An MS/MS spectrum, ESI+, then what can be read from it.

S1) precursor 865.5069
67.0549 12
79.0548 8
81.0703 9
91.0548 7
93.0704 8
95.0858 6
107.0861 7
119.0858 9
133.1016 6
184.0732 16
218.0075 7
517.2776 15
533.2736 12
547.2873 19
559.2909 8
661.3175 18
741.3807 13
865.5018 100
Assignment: Fragments with one fitting formula: 133.1016 C10H13+, 119.0858 C9H11+, 107.0861 C8H11+, 95.0858 C7H11+, 93.0704 C7H9+, 91.0548 C7H7+, 81.0703 C6H9+, 79.0548 C6H7+, 67.0549 C5H7+. Possible markers: 91.0548 (benzyl or tropylium). RT = 10.7 min

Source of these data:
Species: Desmarestia viridis
Acquired on: Q Exactive HF
Preparation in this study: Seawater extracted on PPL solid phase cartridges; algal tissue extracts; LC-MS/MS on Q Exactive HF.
Run details: setting: kelp forest site 2; material: algal tissue extract
Study: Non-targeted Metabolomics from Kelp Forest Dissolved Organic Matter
